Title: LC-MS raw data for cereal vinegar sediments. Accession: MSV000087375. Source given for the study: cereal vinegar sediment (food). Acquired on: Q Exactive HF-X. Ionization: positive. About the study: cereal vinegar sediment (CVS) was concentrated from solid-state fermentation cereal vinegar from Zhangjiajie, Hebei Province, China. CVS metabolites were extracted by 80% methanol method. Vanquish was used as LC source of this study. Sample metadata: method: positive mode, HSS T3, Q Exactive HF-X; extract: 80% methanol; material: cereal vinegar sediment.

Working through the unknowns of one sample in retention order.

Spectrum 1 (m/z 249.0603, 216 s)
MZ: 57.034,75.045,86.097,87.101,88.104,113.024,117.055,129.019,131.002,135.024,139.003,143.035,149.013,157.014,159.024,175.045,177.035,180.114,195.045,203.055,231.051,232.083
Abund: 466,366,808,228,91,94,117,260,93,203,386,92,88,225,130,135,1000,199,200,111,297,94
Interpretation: Losses from the precursor: H2O to 231.051, CH2O2 to 203.055. Low-mass fragments fit 129.019 C5H5O4+, 117.055 C5H9O3+, 75.045 C3H7O2+.

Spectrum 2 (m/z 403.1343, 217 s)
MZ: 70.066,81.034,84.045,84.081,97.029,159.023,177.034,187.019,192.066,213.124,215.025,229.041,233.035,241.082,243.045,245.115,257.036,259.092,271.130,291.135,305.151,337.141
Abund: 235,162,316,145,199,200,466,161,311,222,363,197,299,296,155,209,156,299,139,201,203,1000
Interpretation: Losses from the precursor: C6H10O5 to 241.082. Low-mass fragments fit 97.029 C5H5O2+, 84.045 C4H6NO+, 70.066 C4H8N+.

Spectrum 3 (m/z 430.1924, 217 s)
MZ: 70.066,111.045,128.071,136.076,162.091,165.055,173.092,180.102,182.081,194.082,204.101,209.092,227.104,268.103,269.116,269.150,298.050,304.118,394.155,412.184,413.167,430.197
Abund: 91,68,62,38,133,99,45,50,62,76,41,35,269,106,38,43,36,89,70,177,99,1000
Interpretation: Losses from the precursor: NH3 to 413.167, H2O to 412.184. Main product ions: 412.184 C17H26N5O7+, 268.103 C9H18NO8+, 227.104 C10H15N2O4+. Best ion formula, uncertain: C17H28N5O8+.

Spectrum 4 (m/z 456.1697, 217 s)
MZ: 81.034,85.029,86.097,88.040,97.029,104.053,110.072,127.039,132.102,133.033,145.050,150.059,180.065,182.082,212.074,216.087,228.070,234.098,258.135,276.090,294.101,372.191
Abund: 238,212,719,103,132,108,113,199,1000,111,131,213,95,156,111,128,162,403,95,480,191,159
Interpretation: Low-mass fragments fit 132.102 C6H14NO2+, 86.097 C5H12N+, 81.034 C5H5O+.

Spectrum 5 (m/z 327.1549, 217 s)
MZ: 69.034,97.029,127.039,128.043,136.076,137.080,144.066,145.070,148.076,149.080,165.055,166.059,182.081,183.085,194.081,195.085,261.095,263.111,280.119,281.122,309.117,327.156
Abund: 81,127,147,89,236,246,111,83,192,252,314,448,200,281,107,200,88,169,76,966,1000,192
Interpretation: Low-mass fragments fit 136.076 C8H10NO+, 127.039 C6H7O3+, 97.029 C5H5O2+.

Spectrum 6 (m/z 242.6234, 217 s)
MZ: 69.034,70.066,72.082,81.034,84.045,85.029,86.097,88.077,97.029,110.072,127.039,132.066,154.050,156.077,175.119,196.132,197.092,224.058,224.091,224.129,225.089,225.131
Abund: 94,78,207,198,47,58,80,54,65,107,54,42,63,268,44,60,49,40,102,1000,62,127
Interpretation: No annotation.

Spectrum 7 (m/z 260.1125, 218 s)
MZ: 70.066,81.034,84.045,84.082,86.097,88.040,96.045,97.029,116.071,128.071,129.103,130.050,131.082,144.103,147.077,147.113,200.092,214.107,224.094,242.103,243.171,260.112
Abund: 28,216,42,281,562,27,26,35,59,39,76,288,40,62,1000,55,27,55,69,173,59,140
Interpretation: Losses from the precursor: H2O to 242.103, C6H8O6 to 84.082. Fragment formulas: 130.050 C5H8NO3+, 86.097 C5H12N+, 84.082 C5H10N+, 81.034 C5H5O+. Best ion formula, uncertain: C11H18NO6+.

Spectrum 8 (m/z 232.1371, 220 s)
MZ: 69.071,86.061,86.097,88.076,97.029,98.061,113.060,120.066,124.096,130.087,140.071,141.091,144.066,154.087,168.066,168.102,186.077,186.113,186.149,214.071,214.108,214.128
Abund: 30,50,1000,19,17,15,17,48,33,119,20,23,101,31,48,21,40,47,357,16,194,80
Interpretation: Candidate ion formulas, none certain: C11H22NO2S+ (67% of fragment height). Under C11H22NO2S+: fragment formulas: 214.128 C11H20NOS+, 186.149 C10H20NO2+, 130.087 C6H12NO2+, 86.097 C5H12N+, 86.061 C4H8NO+.

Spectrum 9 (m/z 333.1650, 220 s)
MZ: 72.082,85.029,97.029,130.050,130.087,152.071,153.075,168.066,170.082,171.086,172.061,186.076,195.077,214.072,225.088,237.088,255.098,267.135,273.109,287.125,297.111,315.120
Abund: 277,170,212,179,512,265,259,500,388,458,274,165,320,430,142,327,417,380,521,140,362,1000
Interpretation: Losses from the precursor: C2H6O to 287.125, C8H13NO5 to 130.087. Main product ions: 273.109 C11H17N2O6+, 168.066 C8H10NO3+, 130.087 C6H12NO2+. Best ion formula, uncertain: C14H25N2O7+.

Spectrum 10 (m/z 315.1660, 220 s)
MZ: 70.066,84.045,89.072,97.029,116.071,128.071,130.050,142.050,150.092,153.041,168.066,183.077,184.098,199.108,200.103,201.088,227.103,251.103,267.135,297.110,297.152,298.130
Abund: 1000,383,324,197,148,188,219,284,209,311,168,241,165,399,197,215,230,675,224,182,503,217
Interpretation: Low-mass fragments fit 89.072 C3H9N2O+, 84.045 C4H6NO+, 70.066 C4H8N+.

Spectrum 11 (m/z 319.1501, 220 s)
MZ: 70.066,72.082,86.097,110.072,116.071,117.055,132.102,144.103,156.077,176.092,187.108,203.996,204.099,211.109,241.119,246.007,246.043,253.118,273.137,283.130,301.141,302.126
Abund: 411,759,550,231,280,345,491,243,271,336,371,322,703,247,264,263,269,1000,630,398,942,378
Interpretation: Losses from the precursor: NH3 to 302.126, H2O to 301.141, 2 H2O to 283.130, C8H13NO5 to 116.071. Low-mass fragments fit 132.102 C6H14NO2+, 86.097 C5H12N+, 72.082 C4H10N+.

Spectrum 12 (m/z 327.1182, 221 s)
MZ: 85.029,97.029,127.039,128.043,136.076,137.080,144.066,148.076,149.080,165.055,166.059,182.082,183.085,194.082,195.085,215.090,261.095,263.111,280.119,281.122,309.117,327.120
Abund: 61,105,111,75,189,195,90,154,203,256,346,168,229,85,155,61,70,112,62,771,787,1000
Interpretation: Low-mass fragments fit 136.076 C8H10NO+, 127.039 C6H7O3+, 97.029 C5H5O2+.

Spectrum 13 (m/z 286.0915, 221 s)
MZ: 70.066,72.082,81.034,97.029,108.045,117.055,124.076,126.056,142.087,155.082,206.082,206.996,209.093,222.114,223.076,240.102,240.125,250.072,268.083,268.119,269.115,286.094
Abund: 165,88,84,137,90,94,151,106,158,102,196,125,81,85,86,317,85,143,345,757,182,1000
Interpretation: Losses from the precursor: H2O to 268.083, 2 H2O to 250.072. Best ion formula, uncertain: C12H16NO7+. This ion alone may not settle the call.

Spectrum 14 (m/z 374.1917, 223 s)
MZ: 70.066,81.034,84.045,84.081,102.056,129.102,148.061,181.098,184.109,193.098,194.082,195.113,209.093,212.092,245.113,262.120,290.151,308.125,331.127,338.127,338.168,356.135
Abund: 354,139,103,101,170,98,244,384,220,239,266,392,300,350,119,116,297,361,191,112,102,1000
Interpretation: Low-mass fragments fit 102.056 C4H8NO2+, 81.034 C5H5O+, 70.066 C4H8N+.

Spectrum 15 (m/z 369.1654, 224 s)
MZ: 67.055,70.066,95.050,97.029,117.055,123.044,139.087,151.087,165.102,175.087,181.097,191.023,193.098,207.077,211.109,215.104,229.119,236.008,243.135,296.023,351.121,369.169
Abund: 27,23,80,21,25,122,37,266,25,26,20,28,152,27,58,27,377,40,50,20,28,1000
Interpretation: Peaks explained: 229.119 C10H17N2O4+, 151.087 C8H11N2O+. Best ion formula, uncertain: C17H25N2O7+.
